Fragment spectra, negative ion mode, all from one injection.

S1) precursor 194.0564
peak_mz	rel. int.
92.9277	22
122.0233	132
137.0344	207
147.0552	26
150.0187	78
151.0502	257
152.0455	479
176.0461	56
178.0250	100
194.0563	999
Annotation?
[M-H]- of C8H9N3O3; a weak lead is N'-(4-nitrophenyl)acetohydrazide, CC(=O)NNc1ccc([N+](=O)[O-])cc1 or something close to it. Confidence 0.51. tR 4.0 min.
Assigned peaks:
- 122.0233 C6H4NO2-
- 150.0187 C7H4NO3-
- 151.0502 C7H7N2O2-
- 152.0455 C6H6N3O2-
- 176.0461 C8H6N3O2-
- 178.0250 C7H4N3O3-
- 194.0563 C8H8N3O3- (precursor)
Ranked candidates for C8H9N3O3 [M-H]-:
- N'-(4-nitrophenyl)acetohydrazide, CC(=O)NNc1ccc([N+](=O)[O-])cc1 0.18
- none of these 0.82

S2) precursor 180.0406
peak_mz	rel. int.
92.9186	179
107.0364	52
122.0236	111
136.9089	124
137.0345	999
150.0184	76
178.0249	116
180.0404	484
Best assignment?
Likely formula C7H7N3O3 ([M-H]-, ion C7H6N3O3-). Confidence 0.76. tR 4.0 min.
Assigned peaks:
- 122.0236 C6H4NO2-
- 180.0404 C7H6N3O3- (precursor)
Ranked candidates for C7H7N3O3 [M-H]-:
- N-(4-nitroanilino)formamide, O=CNNc1ccc([N+](=O)[O-])cc1 0.23
- 2-hydrazinyl-5-nitrobenzaldehyde, NNc1ccc([N+](=O)[O-])cc1C=O 0.05
- none of these 0.72

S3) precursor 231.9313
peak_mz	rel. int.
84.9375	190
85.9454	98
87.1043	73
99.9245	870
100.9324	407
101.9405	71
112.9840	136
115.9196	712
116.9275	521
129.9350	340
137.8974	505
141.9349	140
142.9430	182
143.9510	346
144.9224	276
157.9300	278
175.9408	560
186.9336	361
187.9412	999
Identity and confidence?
Reads as inorganic or metal-containing ion. Confidence 0.80. tR 4.0 min.

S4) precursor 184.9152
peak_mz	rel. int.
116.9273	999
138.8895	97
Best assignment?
Reads as inorganic or metal-containing ion. Confidence 0.80. tR 4.1 min.

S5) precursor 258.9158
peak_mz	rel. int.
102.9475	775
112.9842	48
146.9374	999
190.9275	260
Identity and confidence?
Reads as inorganic or metal-containing ion. Confidence 0.80. tR 4.1 min.

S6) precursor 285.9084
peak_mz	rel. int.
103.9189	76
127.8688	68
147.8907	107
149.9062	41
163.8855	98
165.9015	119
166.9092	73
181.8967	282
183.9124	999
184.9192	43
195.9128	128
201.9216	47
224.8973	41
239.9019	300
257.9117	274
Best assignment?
Reads as inorganic or metal-containing ion. Confidence 0.80. tR 4.1 min.

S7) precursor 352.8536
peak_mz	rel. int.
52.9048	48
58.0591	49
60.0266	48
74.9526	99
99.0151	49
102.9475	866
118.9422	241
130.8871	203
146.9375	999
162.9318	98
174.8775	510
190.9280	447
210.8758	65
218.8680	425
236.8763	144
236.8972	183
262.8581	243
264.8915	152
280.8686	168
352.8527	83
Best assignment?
Reads as inorganic or metal-containing ion. Confidence 0.80. tR 4.1 min.

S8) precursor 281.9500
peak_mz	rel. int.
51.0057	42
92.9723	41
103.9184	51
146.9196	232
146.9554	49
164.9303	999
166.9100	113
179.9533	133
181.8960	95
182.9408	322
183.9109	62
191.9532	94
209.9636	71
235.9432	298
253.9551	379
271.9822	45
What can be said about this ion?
Reads as inorganic or metal-containing ion. Confidence 0.80. tR 4.1 min.

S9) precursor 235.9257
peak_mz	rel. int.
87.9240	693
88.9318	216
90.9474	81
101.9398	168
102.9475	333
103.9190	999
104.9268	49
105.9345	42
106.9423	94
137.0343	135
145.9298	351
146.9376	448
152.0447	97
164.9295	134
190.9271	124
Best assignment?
Reads as inorganic or metal-containing ion. Confidence 0.80. tR 4.2 min.

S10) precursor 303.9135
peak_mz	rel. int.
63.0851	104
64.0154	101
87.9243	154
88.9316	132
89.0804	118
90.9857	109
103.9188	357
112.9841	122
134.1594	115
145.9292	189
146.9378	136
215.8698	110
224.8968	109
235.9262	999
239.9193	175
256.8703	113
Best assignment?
Reads as inorganic or metal-containing ion. Confidence 0.80. tR 4.3 min.

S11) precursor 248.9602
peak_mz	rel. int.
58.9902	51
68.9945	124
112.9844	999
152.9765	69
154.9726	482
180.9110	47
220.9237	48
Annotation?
Reads as inorganic or metal-containing ion. Confidence 0.80. tR 4.6 min.

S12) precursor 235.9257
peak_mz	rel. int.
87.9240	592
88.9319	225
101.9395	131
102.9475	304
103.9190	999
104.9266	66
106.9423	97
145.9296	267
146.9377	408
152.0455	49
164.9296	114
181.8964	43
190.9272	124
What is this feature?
Reads as inorganic or metal-containing ion. Confidence 0.80. tR 4.6 min.

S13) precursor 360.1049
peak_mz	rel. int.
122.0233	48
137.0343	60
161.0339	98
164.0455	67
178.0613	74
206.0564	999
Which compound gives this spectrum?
Formula: undetermined. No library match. tR 5.0 min.

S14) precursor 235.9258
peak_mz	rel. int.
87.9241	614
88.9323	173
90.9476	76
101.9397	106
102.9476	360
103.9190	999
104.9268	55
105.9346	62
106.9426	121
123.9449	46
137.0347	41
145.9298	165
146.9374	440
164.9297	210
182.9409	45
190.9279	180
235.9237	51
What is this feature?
Reads as inorganic or metal-containing ion. Confidence 0.80. tR 5.1 min.

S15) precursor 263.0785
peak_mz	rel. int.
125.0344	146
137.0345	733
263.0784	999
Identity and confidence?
Likely formula C11H12N4O4 ([M-H]-, ion C11H11N4O4-). Confidence 0.85. tR 5.1 min.
Assigned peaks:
- 125.0344 C5H5N2O2-
- 263.0784 C11H11N4O4- (precursor)
Ranked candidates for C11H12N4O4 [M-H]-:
- N'-(4-nitrophenyl)-5-oxopyrrolidine-2-carbohydrazide, O=C1CCC(C(=O)NNc2ccc([N+](=O)[O-])cc2)N1 0.38
- none of these 0.62

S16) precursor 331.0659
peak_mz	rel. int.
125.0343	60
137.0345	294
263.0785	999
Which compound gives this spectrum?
Likely formula C11H12N4O4 ([M-H+HCOONa]-, ion C12H12N4NaO6-). This ion alone may not settle the call. Confidence 0.79. tR 5.2 min.
Assigned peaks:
- 125.0343 C5H5N2O2-
- 263.0785 C11H11N4O4-

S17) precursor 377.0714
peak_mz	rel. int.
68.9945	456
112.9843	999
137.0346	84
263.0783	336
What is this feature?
Best ion formula, uncertain: C13H12F3N4O6-. This ion alone may not settle the call. Confidence 0.83. tR 5.2 min.
Assigned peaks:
- 112.9843 C2F3O2-

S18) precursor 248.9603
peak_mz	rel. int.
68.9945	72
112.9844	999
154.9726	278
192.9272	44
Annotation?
Reads as inorganic or metal-containing ion. Confidence 0.80. tR 5.3 min.

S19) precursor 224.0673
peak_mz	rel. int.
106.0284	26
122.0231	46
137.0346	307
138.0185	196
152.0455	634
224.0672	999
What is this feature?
Likely 2-hydroxy-N'-(4-nitrophenyl)propanehydrazide, CC(O)C(=O)NNc1ccc([N+](=O)[O-])cc1 (C9H11N3O4, [M-H]-). Likely class: Benzene and substituted derivatives. Confidence 0.72. tR 5.5 min.
Assigned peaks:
- 138.0185 C6H4NO3-
- 152.0455 C6H6N3O2- (*NNc1ccc([N+](=O)[O-])cc1)
- 224.0672 C9H10N3O4- (precursor)
Ranked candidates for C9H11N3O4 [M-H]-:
- 2-hydroxy-N'-(4-nitrophenyl)propanehydrazide, CC(O)C(=O)NNc1ccc([N+](=O)[O-])cc1 0.72
- none of these 0.28

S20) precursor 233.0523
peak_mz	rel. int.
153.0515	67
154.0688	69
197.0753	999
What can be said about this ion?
Best ion formula, uncertain: C9H14ClN2OS-. This scan alone may not settle the call. Confidence 0.83. tR 5.7 min.
Assigned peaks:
- 154.0688 C8H12NS-
- 197.0753 C9H13N2OS-

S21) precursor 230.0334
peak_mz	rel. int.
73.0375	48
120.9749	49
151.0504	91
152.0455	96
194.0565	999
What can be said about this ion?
Tentatively N'-(4-nitrophenyl)acetohydrazide, CC(=O)NNc1ccc([N+](=O)[O-])cc1 (C8H9N3O3, [M+Cl]-). Likely class: Benzene and substituted derivatives. Confidence 0.54. tR 5.7 min.
Assigned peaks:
- 151.0504 C7H7N2O2-
- 152.0455 C6H6N3O2-
- 194.0565 C8H8N3O3-
Ranked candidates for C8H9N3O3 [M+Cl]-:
- N'-(4-nitrophenyl)acetohydrazide, CC(=O)NNc1ccc([N+](=O)[O-])cc1 0.54
- none of these 0.46

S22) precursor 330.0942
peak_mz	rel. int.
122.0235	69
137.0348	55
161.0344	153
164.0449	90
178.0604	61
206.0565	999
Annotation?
Best ion formula, uncertain: C12H16N3O8-. This scan alone may not settle the call. Confidence 0.73. tR 5.8 min.
Assigned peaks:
- 122.0235 C6H4NO2-
- 161.0344 C8H5N2O2-
- 206.0565 C9H8N3O3-

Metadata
Organism or sample type: Homo sapiens
Instrument: Thermo Q Exactive HF hybrid Orbitrap
Sample: clinical group: no peanut allergy; time: mid-childhood; material: stool; method: reversed phase C18, negative mode, targeted PRM, derivatized SCFA; chromatography: Reversed phase; Acquity BEH C18 (150 x 2mm, 1.7um); treatment: control_mid-childhood
Dataset: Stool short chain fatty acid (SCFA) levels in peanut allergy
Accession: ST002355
